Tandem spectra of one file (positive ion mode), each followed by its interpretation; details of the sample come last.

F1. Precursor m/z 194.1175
57.0704 [3](C4H9+ loss of C7H7NO2) 58.0657 [18](C3H8N+ loss of C8H8O2) 89.0598 [2] 95.0857 [3](C7H11+ loss of C4H5NO2) 107.0492 [3](C7H7O+ loss of C4H9NO) 109.1014 [4](C8H13+ loss of C3H3NO2) 111.0441 [2](C6H7O2+ loss of C5H9N) 111.0805 [2] 119.0854 [2] 133.1013 [3](C10H13+ loss of CH3NO2) 135.0443 [53](C8H7O2+ loss of C3H9N) 136.0475 [2] 149.1327 [2] 194.1179 [100](precursor)
C11H16NO2+; most likely C11H16NO2 as [M]+. No structure assigned. It comes off at 3.4 min.
Candidates for C11H16NO2 [M]+, with the chance of each: (4-carboxyphenyl)methyl-trimethylazanium, C[N+](C)(C)Cc1ccc(C(=O)O)cc1 46%; something else 54%

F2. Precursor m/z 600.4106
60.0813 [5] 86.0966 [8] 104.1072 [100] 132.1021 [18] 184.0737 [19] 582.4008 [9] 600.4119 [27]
Candidate ion formulas, none certain: C32H58NO9+, score 0.88. If right, neutral C32H57NO9, [M+H]+. Assuming C32H58NO9+: fragments: 582.4008 C32H56NO8+, 132.1021 C6H14NO2+, 104.1072 C5H14NO+, 86.0966 C5H12N+, 60.0813 C3H10N+. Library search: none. It comes off at 3.4 min.

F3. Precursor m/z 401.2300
60.0813 [1] 79.0546 [1](C6H7+) 81.0701 [3](C6H9+) 85.0286 [16](C4H5O2+) 93.0698 [1](C7H9+) 95.0855 [3](C7H11+) 105.0701 [2](C8H9+) 107.0859 [1](C8H11+) 117.0696 [1](C9H9+) 119.0856 [3](C9H11+) 131.0857 [3](C10H11+) 329.2481 [3](C22H33O2+ loss of C2O3) 383.2208 [1](C24H31O4+ loss of H2O) 401.2306 [100](precursor)
Ion formula probably C24H33O5+. This scan alone may not settle the call. It comes off at 3.4 min.

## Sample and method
Source given for the study: environmental samples
MS platform: Q Exactive
Preparation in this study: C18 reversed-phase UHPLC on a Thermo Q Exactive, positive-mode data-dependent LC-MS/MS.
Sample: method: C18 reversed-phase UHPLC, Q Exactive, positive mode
Study: EMP 500 Metabolomics
